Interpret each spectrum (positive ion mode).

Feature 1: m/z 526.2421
strong (>30%): 498.2468 [C26H37NNaO7+ (loss of CO)] 526.2421 [C27H37NNaO8+ (precursor)]
medium (5-30%): 73.0658 [C4H9O+] 95.0865 [C7H11+] 101.0605 [C5H9O2+] 105.0706 [C8H9+] 115.0759 [C6H11O2+] 117.0552 [C5H9O3+] 121.0653 [C8H9O+] 135.0807 [C9H11O+] 143.0703 173.0966 [C12H13O+] 227.0837 239.1071 [C16H15O2+] 267.1357 [C16H20NaO2+] 327.1057 [C13H20NaO8+] 353.2512 [C24H33O2+] 361.0321 371.2578 385.2751 [C25H37O3+] 408.1803 436.1728 [C23H27NNaO6+ (loss of C4H10O2)] 437.1743 499.2505
weak (<5%): 107.0862 [C8H11+] 213.1284 [C15H17O+] 323.1137 [C16H19O7+] 335.2378
Call: Tentative composition C27H37NNaO8+. A better scan would help confirm this. Estimated probability 0.63. Retention 529 s.

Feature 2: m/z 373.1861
strong (>30%): 73.0658 [C4H9O+] 101.0605 [C5H9O2+] 185.1177 [C10H17O3+] 355.2628 371.2580
medium (5-30%): 57.0710 [C4H9+] 69.0708 [C5H9+] 81.0711 [C6H9+] 85.0656 [C5H9O+] 86.0607 95.0866 [C7H11+] 100.1129 102.0638 105.0706 [C8H9+] 109.0654 [C7H9O+] 109.1015 [C8H13+] 115.0758 [C6H11O2+] 121.0655 [C8H9O+] 121.1016 [C9H13+] 133.1018 [C10H13+] 143.0705 159.1167 [C12H15+] 171.0650 [C8H11O4+] 182.1178 259.0942 353.2474 355.1736 356.2665
Call: Tentative composition C18H29O8+. This spectrum alone may not be enough to confirm it. Estimated probability 0.59. Retention 529 s.

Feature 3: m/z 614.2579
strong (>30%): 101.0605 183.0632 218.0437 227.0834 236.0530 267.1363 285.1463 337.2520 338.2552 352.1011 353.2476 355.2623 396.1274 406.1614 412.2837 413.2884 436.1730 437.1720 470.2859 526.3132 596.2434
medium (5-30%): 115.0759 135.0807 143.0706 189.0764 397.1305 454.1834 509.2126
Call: Small ions: 101.0605 C5H9O2+. Retention 530 s.

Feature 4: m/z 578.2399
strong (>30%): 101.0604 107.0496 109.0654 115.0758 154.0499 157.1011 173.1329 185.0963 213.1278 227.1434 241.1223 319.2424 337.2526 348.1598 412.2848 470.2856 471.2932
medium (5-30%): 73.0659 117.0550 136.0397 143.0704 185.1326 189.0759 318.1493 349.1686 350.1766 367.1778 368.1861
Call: Small ions: 173.1329 C13H17+, 157.1011 C12H13+, 117.0550 C5H9O3+, 101.0604 C5H9O2+, 73.0659 C4H9O+. Retention 530 s.

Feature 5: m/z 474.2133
strong (>30%): 101.0605 [C5H9O2+] 105.0706 [C8H9+] 107.0498 [C7H7O+] 115.0757 [C6H11O2+] 143.0706 211.1118 [C15H15O+] 215.1075 [C14H15O2+] 239.1067 [C16H15O2+] 295.1182 [C15H19O6+] 336.1595 [C21H22NO3+] 364.1542 [C22H22NO4+] 382.1646 [C22H24NO5+ (loss of C3H8O3)]
medium (5-30%): 73.0659 [C4H9O+] 89.0605 [C4H9O2+] 100.1126 [C6H14N+] 124.0398 [C6H6NO2+] 126.0557 [C6H8NO2+] 155.1070 [C9H15O2+] 157.1008 [C12H13+] 183.1165 [C14H15+] 185.0962 [C13H13O+] 213.1278 [C15H17O+] 271.1326 [C17H19O3+] 318.1494 [C18H22O5+•] 354.1691 [C18H26O7+•] 365.1596 368.1878 [C22H26NO4+] 396.1825 [C23H26NO5+ (loss of C2H6O3)]
Call: C25H32NO8+; most likely C25H31NO8 as [M+H]+. No structure assigned. Estimated probability 0.85. Retention 530 s.

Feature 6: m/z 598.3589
strong (>30%): 175.0603 [C7H11O5+] 335.2371 337.2530 353.2477 412.2846 [C23H40O6+•] 527.3007 [C31H43O7+ (loss of H9NO3)] 545.3105 [C31H45O8+ (loss of 2 H2O + NH3)] 546.3126
medium (5-30%): 73.0657 [C4H9O+] 76.0402 101.0603 [C5H9O2+] 115.0761 [C6H11O2+] 117.0550 [C5H9O3+] 137.0602 [C8H9O2+] 143.0701 191.0555 [C7H11O6+] 227.1434 [C16H19O+] 317.2268 [C24H29+] 319.2421 [C24H31+] 336.2411 338.2552 354.2509 380.0958 413.2864 421.1849 427.2839 528.3029 547.3173
Call: Tentative composition C31H52NO10+. Estimated probability 0.57. Retention 530 s.

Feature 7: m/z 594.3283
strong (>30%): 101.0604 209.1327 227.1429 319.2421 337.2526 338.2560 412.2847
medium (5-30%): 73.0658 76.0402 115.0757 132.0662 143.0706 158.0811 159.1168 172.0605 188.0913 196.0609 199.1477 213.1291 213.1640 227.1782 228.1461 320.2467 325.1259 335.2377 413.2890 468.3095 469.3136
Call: Small ions: 159.1168 C12H15+, 132.0662 C5H10NO3+, 101.0604 C5H9O2+, 76.0402 C2H6NO2+, 73.0658 C4H9O+. Retention 531 s.

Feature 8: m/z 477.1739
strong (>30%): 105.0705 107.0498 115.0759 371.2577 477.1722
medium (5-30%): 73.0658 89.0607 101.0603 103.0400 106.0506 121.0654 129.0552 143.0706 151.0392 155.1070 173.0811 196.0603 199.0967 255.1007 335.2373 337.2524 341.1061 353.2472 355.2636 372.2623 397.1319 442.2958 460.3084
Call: Small ions: 106.0506 C3H8NO3+, 105.0705 C8H9+, 103.0400 C4H7O3+, 89.0607 C4H9O2+, 73.0658 C4H9O+. Retention 531 s.

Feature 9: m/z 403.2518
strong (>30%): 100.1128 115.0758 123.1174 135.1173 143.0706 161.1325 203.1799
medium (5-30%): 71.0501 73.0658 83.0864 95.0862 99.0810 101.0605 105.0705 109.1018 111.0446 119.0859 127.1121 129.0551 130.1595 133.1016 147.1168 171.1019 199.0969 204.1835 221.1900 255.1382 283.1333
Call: Small ions: 161.1325 C12H17+, 147.1168 C11H15+, 135.1173 C10H15+, 133.1016 C10H13+, 130.1595 C8H20N+, 123.1174 C9H15+, 119.0859 C9H11+, 109.1018 C8H13+, 105.0705 C8H9+, 101.0605 C5H9O2+, 100.1128 C6H14N+, 95.0862 C7H11+, 83.0864 C6H11+, 73.0658 C4H9O+, 71.0501 C4H7O+. Retention 531 s.

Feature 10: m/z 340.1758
strong (>30%): 105.0706 [C8H9+] 143.0706
medium (5-30%): 73.0658 [C4H9O+] 95.0863 [C7H11+] 101.0604 [C5H9O2+] 106.0738 107.0861 [C8H11+] 109.1017 [C8H13+] 115.0758 [C6H11O2+] 121.0653 [C8H9O+] 121.1017 [C9H13+] 123.1173 [C9H15+] 135.1173 [C10H15+] 144.0739 149.1329 [C11H17+] 173.0963 [C12H13O+] 182.1181 [C10H16NO2+] 196.1338 [C11H18NO2+] 205.1955 [C15H25+] 305.1388 [C17H21O5+ (loss of H2O + NH3)] 338.2377
weak (<5%): 55.0553 69.0710 81.0707 97.1020 109.0654 163.1483 306.1421
Call: Tentative composition C17H26NO6+. Estimated probability 0.72. Retention 532 s.

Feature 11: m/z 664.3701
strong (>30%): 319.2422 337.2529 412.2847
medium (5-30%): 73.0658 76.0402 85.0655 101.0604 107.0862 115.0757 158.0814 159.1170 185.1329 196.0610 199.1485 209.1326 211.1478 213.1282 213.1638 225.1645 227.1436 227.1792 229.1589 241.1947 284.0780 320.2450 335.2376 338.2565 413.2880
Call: Formula candidates: C35H54NO11+ (94% of fragment height). Small ions: 159.1170 C12H15+, 107.0862 C8H11+, 101.0604 C5H9O2+, 85.0655 C5H9O+, 76.0402 C2H6NO2+, 73.0658 C4H9O+. Retention 532 s.

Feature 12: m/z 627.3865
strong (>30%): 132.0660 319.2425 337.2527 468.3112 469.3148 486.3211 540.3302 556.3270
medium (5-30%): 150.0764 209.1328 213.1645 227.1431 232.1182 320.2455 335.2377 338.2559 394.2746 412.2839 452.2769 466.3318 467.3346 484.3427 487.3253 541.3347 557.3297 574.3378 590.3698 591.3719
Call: Small ions: 132.0660 C5H10NO3+. Retention 532 s.

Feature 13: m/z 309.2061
strong (>30%): 105.0706 [C8H9+] 135.1173 [C10H15+] 141.0914 [C8H13O2+] 201.1126 [C10H17O4+]
medium (5-30%): 73.0658 [C4H9O+] 95.0863 [C7H11+] 97.0657 [C6H9O+] 97.1021 [C7H13+] 99.0812 [C6H11O+] 101.0242 [C4H5O3+] 101.0605 [C5H9O2+] 107.0862 [C8H11+] 115.0760 [C6H11O2+] 121.0287 [C7H5O2+] 121.1018 [C9H13+] 123.1173 [C9H15+] 129.0551 [C6H9O3+] 135.0813 [C9H11O+] 136.1207 139.0759 [C8H11O2+] 143.0707 149.1330 [C11H17+] 169.0861 [C9H13O3+] 177.1274 [C12H17O+] 181.0865 [C10H13O3+] 203.1798 [C15H23+] 223.0945 309.2021
Call: Tentative composition C18H29O4+. Another ion of the same compound would help confirm this. Estimated probability 0.87. Retention 533 s.

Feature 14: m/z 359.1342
strong (>30%): 73.0658 [C4H9O+] 101.0604 [C5H9O2+] 111.0446 [C6H7O2+] 115.0759 [C6H11O2+] 129.0552 [C6H9O3+] 143.0706
medium (5-30%): 55.0554 [C4H7+] 67.0552 [C5H7+] 69.0710 [C5H9+] 71.0502 [C4H7O+] 81.0708 [C6H9+] 83.0499 [C5H7O+] 85.0292 [C4H5O2+] 86.0974 87.0447 [C4H7O2+] 88.0765 95.0862 [C7H11+] 97.1019 [C7H13+] 100.1130 105.0705 [C8H9+] 109.0653 [C7H9O+] 121.1016 [C9H13+] 127.0758 [C7H11O2+] 143.1070 [C8H15O2+] 144.0740 161.1324 [C12H17+] 171.0656 [C8H11O4+] 179.1436 [C12H19O+]
Call: Tentative composition C16H23O9+. This spectrum alone may not be enough to confirm it. Estimated probability 0.56. Retention 533 s.

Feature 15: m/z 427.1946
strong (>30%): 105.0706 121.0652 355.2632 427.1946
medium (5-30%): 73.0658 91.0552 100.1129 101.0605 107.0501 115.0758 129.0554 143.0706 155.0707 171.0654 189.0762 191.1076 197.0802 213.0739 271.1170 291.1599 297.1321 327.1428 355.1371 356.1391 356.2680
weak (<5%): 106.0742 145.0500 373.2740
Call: Small ions: 129.0554 C6H9O3+, 107.0501 C7H7O+, 105.0706 C8H9+, 101.0605 C5H9O2+, 100.1129 C6H14N+, 91.0552 C7H7+, 73.0658 C4H9O+. Retention 533 s.

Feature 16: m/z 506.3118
strong (>30%): 115.0758 [C6H11O2+] 134.0453 [C4H8NO4+] 143.0707 175.1234 337.2529 [C24H33O+] 338.2558 355.2634 [C24H35O2+]
medium (5-30%): 73.0657 [C4H9O+] 88.0402 [C3H6NO2+] 101.0604 [C5H9O2+] 105.0705 [C8H9+] 117.0551 [C5H9O3+] 121.1016 [C9H13+] 129.0553 [C6H9O3+] 135.0808 [C9H11O+] 159.1171 [C12H15+] 171.0651 [C8H11O4+] 213.1643 [C16H21+] 227.0840 319.2423 331.1391 335.2371 353.2482 [C24H33O2+] 356.2642 367.3204 371.2569 424.2833 [C24H40O6+•] 470.2864
Call: C28H44NO7+; most likely C28H43NO7 as [M+H]+. No structure assigned. Likely class: Steroids and steroid derivatives. Estimated probability 0.83. Retention 533 s.
Candidates for C28H43NO7 [M+H]+, with the chance of each: 7-oxoasparaginolithocholic acid, CC(CCC(=O)NC(CC(=O)O)C(=O)O)C1CCC2C3C(=O)CC4CC(O)CCC4(C)C3CCC12C 16% | other 84%

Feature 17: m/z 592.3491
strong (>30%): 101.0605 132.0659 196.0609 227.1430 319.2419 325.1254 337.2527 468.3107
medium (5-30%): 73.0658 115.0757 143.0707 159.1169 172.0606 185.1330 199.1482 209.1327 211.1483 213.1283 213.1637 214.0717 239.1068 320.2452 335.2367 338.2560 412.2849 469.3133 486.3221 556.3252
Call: Formula candidates: C32H50NO9+ (96% of fragment height). Under C32H50NO9+: fragment formulas: 486.3221 C29H44NO5+, 468.3107 C29H42NO4+, 412.2849 C26H38NO3+, 337.2527 C24H33O+, 335.2367 C24H31O+, 325.1254 C23H17O2+, 319.2419 C24H31+, 239.1068 C16H15O2+, 227.1430 C16H19O+, 214.0717 C9H12NO5+, 213.1637 C16H21+, 213.1283 C15H17O+, 211.1483 C16H19+, 209.1327 C16H17+, 199.1482 C15H19+, 196.0609 C9H10NO4+, 185.1330 C14H17+, 172.0606 C7H10NO4+, 159.1169 C12H15+, 132.0659 C5H10NO3+, 115.0757 C6H11O2+, 101.0605 C5H9O2+, 73.0658 C4H9O+. Retention 534 s.

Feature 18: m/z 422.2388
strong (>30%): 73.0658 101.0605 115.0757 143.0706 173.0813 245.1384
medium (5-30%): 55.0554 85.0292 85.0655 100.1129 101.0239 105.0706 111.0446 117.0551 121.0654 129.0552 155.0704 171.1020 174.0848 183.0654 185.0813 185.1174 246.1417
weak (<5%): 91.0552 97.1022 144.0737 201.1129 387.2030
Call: Formula candidates: C19H36NO9+ (93% of fragment height). Under C19H36NO9+: fragments: 387.2030 C19H31O8+, 245.1384 C12H21O5+, 185.1174 C10H17O3+, 185.0813 C9H13O4+, 183.0654 C9H11O4+, 173.0813 C8H13O4+, 171.1020 C9H15O3+, 155.0704 C8H11O3+, 129.0552 C6H9O3+, 121.0654 C8H9O+, 117.0551 C5H9O3+, 115.0757 C6H11O2+, 111.0446 C6H7O2+, 105.0706 C8H9+, 101.0605 C5H9O2+, 101.0239 C4H5O3+, 85.0655 C5H9O+, 85.0292 C4H5O2+, 73.0658 C4H9O+, 55.0554 C4H7+. Retention 534 s.

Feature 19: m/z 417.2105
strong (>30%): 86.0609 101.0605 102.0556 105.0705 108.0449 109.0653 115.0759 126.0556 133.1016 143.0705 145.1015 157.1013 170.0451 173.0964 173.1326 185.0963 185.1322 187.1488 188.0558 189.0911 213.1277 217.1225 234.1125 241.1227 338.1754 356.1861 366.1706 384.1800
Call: Small ions: 173.1326 C13H17+, 157.1013 C12H13+, 145.1015 C11H13+, 133.1016 C10H13+, 105.0705 C8H9+, 102.0556 C4H8NO2+, 101.0605 C5H9O2+, 86.0609 C4H8NO+. Retention 534 s.

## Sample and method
Organism or sample type: Fusarium fujikuroi
Mass spectrometer: Q Exactive
Material: culture extract
Medium: high-nitrogen ICI medium (60 mM NH4NO3)
Treatment: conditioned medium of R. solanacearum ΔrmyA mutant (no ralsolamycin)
Project: Fusarium
MassIVE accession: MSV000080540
